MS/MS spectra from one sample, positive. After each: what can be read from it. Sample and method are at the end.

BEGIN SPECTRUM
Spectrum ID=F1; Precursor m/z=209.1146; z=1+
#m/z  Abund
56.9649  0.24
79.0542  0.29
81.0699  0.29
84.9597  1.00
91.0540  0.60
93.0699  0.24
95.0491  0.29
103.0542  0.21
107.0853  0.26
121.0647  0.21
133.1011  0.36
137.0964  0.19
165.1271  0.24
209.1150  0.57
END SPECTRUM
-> C10H18NaO3+; most likely C10H18O3 as [M+Na]+. No structure assigned. Confidence 0.71. Retention 7.3 min. Energy setting: 60.
Fragment ions: 79.0542: C6H7+ | 81.0699: C6H9+ | 91.0540: C7H7+ | 93.0699: C7H9+ | 95.0491: C6H7O+ | 103.0542: C8H7+ | 107.0853: C8H11+ | 121.0647: C8H9O+ | 133.1011: C10H13+ | 137.0964: C9H13O+ | 209.1150: C10H18NaO3+ (precursor)
Structure candidates for C10H18O3 [M+Na]+, most likely first: Epomediol, CC1(C)OC2(C)C(O)CC1CC2O: 25% | other: 75%

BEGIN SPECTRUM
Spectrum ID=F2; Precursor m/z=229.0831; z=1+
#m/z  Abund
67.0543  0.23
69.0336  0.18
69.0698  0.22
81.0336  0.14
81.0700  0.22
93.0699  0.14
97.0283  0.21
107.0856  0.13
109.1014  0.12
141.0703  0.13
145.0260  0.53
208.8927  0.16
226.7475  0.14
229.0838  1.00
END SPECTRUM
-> C12H14NaO3+; most likely C12H14O3 as [M+Na]+. No structure assigned. Another ion of the same compound would help confirm this. Confidence 0.84. Retention 7.3 min. Energy setting: 60.
Fragment ions: 67.0543: C5H7+ | 69.0336: C4H5O+ | 69.0698: C5H9+ | 81.0336: C5H5O+ | 81.0700: C6H9+ | 93.0699: C7H9+ | 97.0283: C5H5O2+ | 107.0856: C8H11+ | 109.1014: C8H13+ | 141.0703: C11H9+ | 145.0260: C7H6NaO2+ | 229.0838: C12H14NaO3+ (precursor)

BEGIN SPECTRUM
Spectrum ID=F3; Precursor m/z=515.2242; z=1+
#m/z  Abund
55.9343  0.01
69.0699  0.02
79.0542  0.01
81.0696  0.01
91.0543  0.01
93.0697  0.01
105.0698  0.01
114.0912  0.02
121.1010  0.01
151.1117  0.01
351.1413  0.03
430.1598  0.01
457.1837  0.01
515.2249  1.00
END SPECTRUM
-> C26H36NaO9+; most likely C26H36O9 as [M+Na]+. No structure assigned. Another ion of the same compound would help confirm this. Confidence 0.87. Retention 7.3 min. Energy setting: 60.
Fragment ions: 69.0699: C5H9+ | 79.0542: C6H7+ | 81.0696: C6H9+ | 91.0543: C7H7+ | 93.0697: C7H9+ | 105.0698: C8H9+ | 121.1010: C9H13+ | 151.1117: C10H15O+ | 351.1413: C16H24NaO7+ | 430.1598: C21H27NaO8+• | 457.1837: C23H30NaO8+ | 515.2249: C26H36NaO9+ (precursor)

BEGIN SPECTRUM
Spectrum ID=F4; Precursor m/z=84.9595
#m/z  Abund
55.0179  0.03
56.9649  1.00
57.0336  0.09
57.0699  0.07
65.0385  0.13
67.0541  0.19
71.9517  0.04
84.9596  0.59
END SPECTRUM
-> Reads as inorganic or metal-containing ion. Confidence 0.80. Retention 7.3 min. Energy setting: 60.

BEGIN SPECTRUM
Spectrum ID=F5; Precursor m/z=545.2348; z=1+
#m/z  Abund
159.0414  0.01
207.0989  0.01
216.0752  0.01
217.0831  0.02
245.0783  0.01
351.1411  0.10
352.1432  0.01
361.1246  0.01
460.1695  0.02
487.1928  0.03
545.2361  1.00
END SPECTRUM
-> Best ion formula, uncertain: C27H38NaO10+. Confidence 0.54. Retention 7.3 min. Energy setting: 60.
Fragment ions: 159.0414: C8H8NaO2+ | 207.0989: C10H16NaO3+ | 217.0831: C11H14NaO3+ | 245.0783: C12H14NaO4+ | 351.1411: C16H24NaO7+ | 361.1246: C17H22NaO7+ | 460.1695: C22H29NaO9+• | 487.1928: C24H32NaO9+ | 545.2361: C27H38NaO10+ (precursor)

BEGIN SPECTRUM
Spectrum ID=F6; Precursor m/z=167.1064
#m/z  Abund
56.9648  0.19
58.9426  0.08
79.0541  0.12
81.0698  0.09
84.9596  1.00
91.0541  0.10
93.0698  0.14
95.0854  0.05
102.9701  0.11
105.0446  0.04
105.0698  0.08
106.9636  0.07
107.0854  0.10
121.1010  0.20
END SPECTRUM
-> Best ion formula, uncertain: C10H15O2+. This scan alone may not settle the call. Some main peaks are unassigned, so the spectrum may be mixed. Retention 7.3 min. Energy setting: 60.

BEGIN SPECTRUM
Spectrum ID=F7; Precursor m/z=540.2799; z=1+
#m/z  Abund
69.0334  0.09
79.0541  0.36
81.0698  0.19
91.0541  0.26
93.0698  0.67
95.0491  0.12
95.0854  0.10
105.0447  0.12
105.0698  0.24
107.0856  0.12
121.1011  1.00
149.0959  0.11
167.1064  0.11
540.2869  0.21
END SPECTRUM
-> Tentative formulas, best first: C27H42NO10+ 0.89. Top candidate: [M+NH4]+ of C27H38O10. If C27H42NO10+: peaks explained: 167.1064 C10H15O2+, 149.0959 C10H13O+, 121.1011 C9H13+, 107.0856 C8H11+, 105.0698 C8H9+, 95.0854 C7H11+, 95.0491 C6H7O+, 93.0698 C7H9+, 91.0541 C7H7+, 81.0698 C6H9+, 79.0541 C6H7+, 69.0334 C4H5O+. Retention 7.3 min. Energy setting: 60.

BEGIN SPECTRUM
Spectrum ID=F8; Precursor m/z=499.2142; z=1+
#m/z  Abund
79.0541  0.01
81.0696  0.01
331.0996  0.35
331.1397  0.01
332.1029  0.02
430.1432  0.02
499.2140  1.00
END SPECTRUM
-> Best ion formula, uncertain: C22H36NaO11+. Confidence 0.81. Retention 7.4 min. Energy setting: 60.
Fragment ions: 331.0996: C12H20NaO9+ | 499.2140: C22H36NaO11+ (precursor)

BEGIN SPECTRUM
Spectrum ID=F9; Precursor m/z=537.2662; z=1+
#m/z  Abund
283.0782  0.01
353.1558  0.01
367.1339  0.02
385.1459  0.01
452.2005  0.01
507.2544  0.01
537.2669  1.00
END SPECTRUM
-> Best ion formula, uncertain: C26H42NaO10+. This scan alone may not settle the call. Confidence 0.73. Retention 7.4 min. Energy setting: 60.
Fragment ions: 283.0782: C11H16NaO7+ | 353.1558: C16H26NaO7+ | 385.1459: C16H26NaO9+ | 452.2005: C21H33NaO9+• | 537.2669: C26H42NaO10+ (precursor)

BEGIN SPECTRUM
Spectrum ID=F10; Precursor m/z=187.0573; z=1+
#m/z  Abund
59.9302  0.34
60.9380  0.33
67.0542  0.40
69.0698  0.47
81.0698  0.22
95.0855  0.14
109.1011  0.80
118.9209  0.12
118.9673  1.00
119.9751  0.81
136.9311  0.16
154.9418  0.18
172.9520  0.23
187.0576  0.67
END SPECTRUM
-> Reads as inorganic or metal-containing ion. Confidence 0.80. Retention 7.4 min. Energy setting: 60.

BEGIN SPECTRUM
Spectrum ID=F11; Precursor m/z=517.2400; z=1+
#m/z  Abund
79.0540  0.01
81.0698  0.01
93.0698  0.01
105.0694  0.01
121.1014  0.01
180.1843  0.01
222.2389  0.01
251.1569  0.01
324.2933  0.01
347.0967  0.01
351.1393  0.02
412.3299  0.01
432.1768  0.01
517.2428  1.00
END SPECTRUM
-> Best ion formula, uncertain: C26H38NaO9+. Retention 7.4 min. Energy setting: 60.

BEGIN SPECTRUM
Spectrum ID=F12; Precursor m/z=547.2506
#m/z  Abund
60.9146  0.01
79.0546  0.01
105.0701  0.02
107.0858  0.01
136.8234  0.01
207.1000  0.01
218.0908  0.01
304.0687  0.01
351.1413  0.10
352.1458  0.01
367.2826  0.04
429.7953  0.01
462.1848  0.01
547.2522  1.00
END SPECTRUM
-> Best ion formula, uncertain: C27H40NaO10+. Confidence 0.65. Retention 7.4 min. Energy setting: 60.
Fragment ions: 79.0546: C6H7+ | 105.0701: C8H9+ | 107.0858: C8H11+ | 218.0908: C11H15NaO3+• | 351.1413: C16H24NaO7+ | 462.1848: C22H31NaO9+• | 547.2522: C27H40NaO10+ (precursor)

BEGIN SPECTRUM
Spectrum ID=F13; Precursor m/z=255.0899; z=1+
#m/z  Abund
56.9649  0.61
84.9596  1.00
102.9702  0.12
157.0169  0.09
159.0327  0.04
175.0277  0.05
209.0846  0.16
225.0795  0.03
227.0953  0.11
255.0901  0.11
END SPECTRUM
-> Mass differences fit CO to 227.0953, CH2O2 to 209.0846. Retention 7.4 min. Energy setting: 60.

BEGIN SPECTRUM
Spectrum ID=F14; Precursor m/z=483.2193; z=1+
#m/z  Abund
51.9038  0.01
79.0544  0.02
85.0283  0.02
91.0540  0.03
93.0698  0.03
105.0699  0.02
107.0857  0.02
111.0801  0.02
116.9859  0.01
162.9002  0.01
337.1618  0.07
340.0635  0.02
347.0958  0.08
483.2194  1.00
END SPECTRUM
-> Best ion formula, uncertain: C22H36NaO10+. May be an in-source fragment. Confidence 0.69. Retention 7.4 min. Energy setting: 60.
Fragment ions: 79.0544: C6H7+ | 85.0283: C4H5O2+ | 91.0540: C7H7+ | 93.0698: C7H9+ | 105.0699: C8H9+ | 107.0857: C8H11+ | 111.0801: C7H11O+ | 337.1618: C16H26NaO6+ | 483.2194: C22H36NaO10+ (precursor)

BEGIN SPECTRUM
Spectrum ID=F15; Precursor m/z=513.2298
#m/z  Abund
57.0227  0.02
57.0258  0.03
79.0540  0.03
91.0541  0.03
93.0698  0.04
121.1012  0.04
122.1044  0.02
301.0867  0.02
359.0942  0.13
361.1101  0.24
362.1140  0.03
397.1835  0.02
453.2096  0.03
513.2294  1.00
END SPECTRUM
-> Best ion formula, uncertain: C23H38NaO11+. Confidence 0.69. Retention 7.4 min. Energy setting: 60.
Fragment ions: 79.0540: C6H7+ | 91.0541: C7H7+ | 93.0698: C7H9+ | 121.1012: C9H13+ | 359.0942: C13H20NaO10+ | 361.1101: C13H22NaO10+ | 397.1835: C18H30NaO8+ | 453.2096: C21H34NaO9+ | 513.2294: C23H38NaO11+ (precursor)

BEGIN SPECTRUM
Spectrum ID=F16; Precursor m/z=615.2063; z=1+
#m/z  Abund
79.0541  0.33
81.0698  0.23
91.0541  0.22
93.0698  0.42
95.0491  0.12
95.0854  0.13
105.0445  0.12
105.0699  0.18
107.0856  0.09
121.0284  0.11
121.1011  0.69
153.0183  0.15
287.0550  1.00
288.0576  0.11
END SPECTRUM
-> Tentatively CC(C)(O)C1CC=C(C(=O)OCC2OC(Oc3c(-c4ccc(O)cc4)oc4cc(O)cc(O)c4c3=O)C(O)C(O)C2O)CC1 or a related isomer (C31H34O13, [M+H]+). Likely class: Flavonoids. Confidence 0.52. Retention 7.4 min. Energy setting: 60.
Fragment ions: 79.0541: C6H7+ | 81.0698: C6H9+ | 91.0541: C7H7+ | 93.0698: C7H9+ | 95.0491: C6H7O+ | 95.0854: C7H11+ | 105.0699: C8H9+ | 107.0856: C8H11+ | 121.0284: C7H5O2+ | 121.1011: C9H13+ | 153.0183: C7H5O4+ | 287.0550: C15H11O6+
Structure candidates for C31H34O13 [M+H]+, most likely first: CC(C)(O)C1CC=C(C(=O)OCC2OC(Oc3c(-c4ccc(O)cc4)oc4cc(O)cc(O)c4c3=O)C(O)C(O)C2O)CC1: 15% | other: 85%

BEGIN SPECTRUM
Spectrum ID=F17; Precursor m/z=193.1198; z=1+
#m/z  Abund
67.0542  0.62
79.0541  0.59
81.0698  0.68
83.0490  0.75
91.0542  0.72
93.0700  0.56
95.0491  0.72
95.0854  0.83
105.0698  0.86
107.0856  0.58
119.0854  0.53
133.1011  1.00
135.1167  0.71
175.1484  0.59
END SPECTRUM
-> Composition C10H18NaO2+; not identified further. This scan alone may not settle the call. Confidence 0.94. Retention 7.4 min. Energy setting: 60.
Fragment ions: 67.0542: C5H7+ | 79.0541: C6H7+ | 81.0698: C6H9+ | 83.0490: C5H7O+ | 91.0542: C7H7+ | 93.0700: C7H9+ | 95.0491: C6H7O+ | 95.0854: C7H11+ | 105.0698: C8H9+ | 107.0856: C8H11+ | 119.0854: C9H11+ | 133.1011: C10H13+ | 135.1167: C10H15+
Structure candidates for C10H18O2 [M+Na]+, most likely first: Sobrerol, CC1=CCC(C(C)(C)O)CC1O: 37% | 2-exo-hydroxy-1,8-cineole, CC1(C)OC2(C)CCC1CC2O: 5% | 1,7,7-trimethylbicyclo[2.2.1]heptane-2,3-diol, CC1(C)C2CCC1(C)C(O)C2O: 3% | 2-[(1S)-4-(hydroxymethyl)cyclohex-3-en-1-yl]propan-2-ol, CC(C)(O)C1CC=C(CO)CC1: 3% | CC1(C)C2CC(O)C(C)(O)C1C2: 3% | other: 49%

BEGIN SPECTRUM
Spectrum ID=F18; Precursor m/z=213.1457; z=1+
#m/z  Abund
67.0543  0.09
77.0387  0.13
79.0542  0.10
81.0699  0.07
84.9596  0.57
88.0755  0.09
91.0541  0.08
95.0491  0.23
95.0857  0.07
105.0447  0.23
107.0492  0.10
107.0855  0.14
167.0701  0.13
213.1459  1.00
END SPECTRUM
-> Best ion formula, uncertain: C10H22NaO3+. Retention 7.5 min. Energy setting: 60.

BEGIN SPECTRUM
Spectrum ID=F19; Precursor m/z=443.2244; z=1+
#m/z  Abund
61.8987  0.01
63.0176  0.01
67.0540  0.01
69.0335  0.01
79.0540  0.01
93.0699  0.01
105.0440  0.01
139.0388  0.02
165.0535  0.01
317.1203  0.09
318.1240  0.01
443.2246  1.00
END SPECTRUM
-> Tentative formulas, best first: C20H36NaO9+ 0.59; C26H35O4S+ 0.15. Top candidate: [M+Na]+ of C20H36O9. If C20H36NaO9+: fragments: 317.1203 C12H22NaO8+, 165.0535 C9H9O3+, 139.0388 C7H7O3+, 93.0699 C7H9+, 79.0540 C6H7+, 69.0335 C4H5O+, 67.0540 C5H7+. Retention 7.5 min. Energy setting: 60.

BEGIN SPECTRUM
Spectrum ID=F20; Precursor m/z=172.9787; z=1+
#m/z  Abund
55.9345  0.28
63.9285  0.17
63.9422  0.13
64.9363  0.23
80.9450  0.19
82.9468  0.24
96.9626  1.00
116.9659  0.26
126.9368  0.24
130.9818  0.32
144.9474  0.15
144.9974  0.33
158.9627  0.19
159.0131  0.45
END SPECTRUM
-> Reads as inorganic or metal-containing ion. Confidence 0.80. The spectrum may be mixed. Retention 7.5 min. Energy setting: 60.

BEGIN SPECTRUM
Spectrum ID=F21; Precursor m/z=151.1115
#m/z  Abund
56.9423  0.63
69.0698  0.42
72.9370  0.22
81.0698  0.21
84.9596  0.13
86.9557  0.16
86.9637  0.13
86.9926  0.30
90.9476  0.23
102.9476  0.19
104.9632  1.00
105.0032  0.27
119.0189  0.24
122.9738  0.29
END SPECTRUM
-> Best ion formula, uncertain: C10H15O+. This spectrum alone may not be enough to confirm it. Some main peaks are unassigned, so the spectrum may be mixed. The spectrum may be mixed. Retention 7.5 min. Energy setting: 60.

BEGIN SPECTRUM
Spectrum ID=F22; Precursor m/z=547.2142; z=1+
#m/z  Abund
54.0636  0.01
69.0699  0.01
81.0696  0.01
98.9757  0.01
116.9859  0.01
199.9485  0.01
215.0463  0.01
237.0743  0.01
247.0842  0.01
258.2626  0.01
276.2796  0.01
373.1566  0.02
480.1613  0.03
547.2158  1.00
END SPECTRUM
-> Best ion formula, uncertain: C26H36NaO11+. Retention 7.5 min. Energy setting: 60.

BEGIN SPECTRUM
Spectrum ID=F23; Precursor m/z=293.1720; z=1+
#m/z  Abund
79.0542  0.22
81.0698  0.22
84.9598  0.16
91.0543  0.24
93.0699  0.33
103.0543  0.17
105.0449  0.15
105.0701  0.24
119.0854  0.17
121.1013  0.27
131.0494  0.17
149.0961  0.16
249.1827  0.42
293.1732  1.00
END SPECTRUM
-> C15H26NaO4+; most likely C15H26O4 as [M+Na]+. No structure assigned. Another ion of the same compound would help confirm this. Confidence 0.86. Retention 7.5 min. Energy setting: 60.
Fragment ions: 79.0542: C6H7+ | 81.0698: C6H9+ | 91.0543: C7H7+ | 93.0699: C7H9+ | 103.0543: C8H7+ | 105.0701: C8H9+ | 119.0854: C9H11+ | 121.1013: C9H13+ | 131.0494: C9H7O+ | 149.0961: C10H13O+ | 249.1827: C14H26NaO2+ | 293.1732: C15H26NaO4+ (precursor)

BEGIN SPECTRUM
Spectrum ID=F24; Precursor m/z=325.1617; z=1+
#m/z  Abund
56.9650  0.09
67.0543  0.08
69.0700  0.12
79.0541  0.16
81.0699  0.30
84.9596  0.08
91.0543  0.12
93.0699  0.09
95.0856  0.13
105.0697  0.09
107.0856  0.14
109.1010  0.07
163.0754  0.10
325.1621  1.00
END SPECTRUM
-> Best ion formula, uncertain: C15H26NaO6+. This spectrum alone may not be enough to confirm it. Confidence 0.55. Retention 7.6 min. Energy setting: 60.
Fragment ions: 67.0543: C5H7+ | 69.0700: C5H9+ | 79.0541: C6H7+ | 81.0699: C6H9+ | 91.0543: C7H7+ | 93.0699: C7H9+ | 95.0856: C7H11+ | 105.0697: C8H9+ | 107.0856: C8H11+ | 109.1010: C8H13+ | 163.0754: C10H11O2+ | 325.1621: C15H26NaO6+ (precursor)

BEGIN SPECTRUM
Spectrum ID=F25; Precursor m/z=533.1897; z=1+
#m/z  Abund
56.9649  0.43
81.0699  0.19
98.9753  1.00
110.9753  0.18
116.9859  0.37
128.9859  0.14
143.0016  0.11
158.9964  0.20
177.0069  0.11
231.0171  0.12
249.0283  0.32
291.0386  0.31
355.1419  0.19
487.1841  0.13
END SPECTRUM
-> Mass differences fit CH2O2 to 487.1841. Low-mass fragments fit 81.0699 C6H9+. Retention 7.6 min. Energy setting: 60.

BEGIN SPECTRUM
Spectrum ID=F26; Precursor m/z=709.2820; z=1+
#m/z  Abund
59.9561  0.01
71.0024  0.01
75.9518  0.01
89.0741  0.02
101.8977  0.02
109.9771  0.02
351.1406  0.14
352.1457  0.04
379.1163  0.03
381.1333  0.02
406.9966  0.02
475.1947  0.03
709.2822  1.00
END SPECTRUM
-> Unknown. Retention 7.6 min. Energy setting: 60.

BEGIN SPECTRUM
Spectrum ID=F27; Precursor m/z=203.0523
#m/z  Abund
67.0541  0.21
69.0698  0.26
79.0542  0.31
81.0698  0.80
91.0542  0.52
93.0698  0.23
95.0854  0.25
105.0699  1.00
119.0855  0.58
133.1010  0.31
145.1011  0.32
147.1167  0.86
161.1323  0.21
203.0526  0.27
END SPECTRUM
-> Best ion formula, uncertain: C6H12NaO6+. May be an in-source fragment. Some main peaks are unassigned, so the spectrum may be mixed. Retention 7.6 min. Energy setting: 60.

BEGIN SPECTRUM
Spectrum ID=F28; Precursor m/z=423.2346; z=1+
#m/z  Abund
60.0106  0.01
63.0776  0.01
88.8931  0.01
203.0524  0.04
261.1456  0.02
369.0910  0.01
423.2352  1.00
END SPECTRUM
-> C21H36NaO7+; most likely C21H36O7 as [M+Na]+. No structure assigned. This scan alone may not settle the call. Confidence 0.87. Retention 7.6 min. Energy setting: 60.
Fragment ions: 203.0524: C6H12NaO6+ | 261.1456: C14H22NaO3+ | 423.2352: C21H36NaO7+ (precursor)

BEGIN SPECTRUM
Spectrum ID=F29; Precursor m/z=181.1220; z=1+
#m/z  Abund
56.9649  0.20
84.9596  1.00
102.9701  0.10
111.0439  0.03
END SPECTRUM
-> Composition C11H17O2+; not identified further. This scan alone may not settle the call. Some main peaks are unassigned, so the spectrum may be mixed. Retention 7.6 min. Energy setting: 60.

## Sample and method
Organism: Quercus ilex
Instrument: Thermo Q Exactive Orbitrap
Time: day 12
Treatment: control (watered, not inoculated)
Material: leaf
Method: positive mode
This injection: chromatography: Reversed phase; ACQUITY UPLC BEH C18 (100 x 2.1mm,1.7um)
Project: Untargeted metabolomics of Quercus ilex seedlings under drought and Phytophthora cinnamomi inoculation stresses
